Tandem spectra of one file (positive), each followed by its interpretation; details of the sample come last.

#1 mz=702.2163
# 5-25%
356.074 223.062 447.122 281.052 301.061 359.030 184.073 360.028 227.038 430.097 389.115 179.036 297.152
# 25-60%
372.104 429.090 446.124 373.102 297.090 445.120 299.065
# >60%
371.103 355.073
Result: Candidate ion formulas, none certain: C37H36NO13+ 0.13. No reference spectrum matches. Elutes at 6.1 min.

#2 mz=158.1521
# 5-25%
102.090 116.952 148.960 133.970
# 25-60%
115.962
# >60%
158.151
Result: Best ion formula, uncertain: C9H20NO+. A better scan would help confirm this. Elutes at 6.1 min.

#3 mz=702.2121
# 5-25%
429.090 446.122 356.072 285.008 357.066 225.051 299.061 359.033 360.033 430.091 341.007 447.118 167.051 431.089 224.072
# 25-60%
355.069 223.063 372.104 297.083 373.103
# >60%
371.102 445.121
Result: Reads as siloxane background ion. Estimated probability 0.95. Elutes at 6.0 min.

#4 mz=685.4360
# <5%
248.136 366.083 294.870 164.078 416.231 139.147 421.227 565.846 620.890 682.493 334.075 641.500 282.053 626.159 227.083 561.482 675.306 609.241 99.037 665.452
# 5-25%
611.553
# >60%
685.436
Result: Composition C42H63NaO4P+; not identified further. This ion alone may not settle the call. Elutes at 6.3 min.

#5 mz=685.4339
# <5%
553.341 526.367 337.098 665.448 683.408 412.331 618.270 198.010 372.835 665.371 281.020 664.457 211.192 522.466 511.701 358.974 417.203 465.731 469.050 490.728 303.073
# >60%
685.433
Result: Composition C42H63NaO4P+; not identified further. This ion alone may not settle the call. Elutes at 6.3 min.

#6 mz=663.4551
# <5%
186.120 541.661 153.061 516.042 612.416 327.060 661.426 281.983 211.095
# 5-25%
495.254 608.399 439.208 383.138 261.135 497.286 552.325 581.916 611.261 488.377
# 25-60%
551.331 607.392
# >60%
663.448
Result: Likely formula C42H63O4P ([M+H]+, ion C42H64O4P+). Elutes at 6.3 min.

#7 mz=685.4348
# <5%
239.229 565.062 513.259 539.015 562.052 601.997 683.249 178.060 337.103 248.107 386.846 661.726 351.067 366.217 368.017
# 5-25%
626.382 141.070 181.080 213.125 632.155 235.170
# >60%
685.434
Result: Composition C42H63NaO4P+; not identified further. This ion alone may not settle the call. Elutes at 6.3 min.

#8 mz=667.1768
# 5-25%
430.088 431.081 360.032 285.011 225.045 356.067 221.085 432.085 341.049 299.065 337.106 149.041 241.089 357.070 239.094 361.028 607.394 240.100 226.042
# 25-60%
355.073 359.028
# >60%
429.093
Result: Reads as siloxane background ion. Estimated probability 0.95. Elutes at 6.0 min.

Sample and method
Organism: Homo sapiens
MS platform: maXis
Study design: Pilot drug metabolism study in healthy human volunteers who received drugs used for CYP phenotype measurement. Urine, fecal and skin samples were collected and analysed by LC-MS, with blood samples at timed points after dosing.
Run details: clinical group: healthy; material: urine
Project: DrugMetabolism
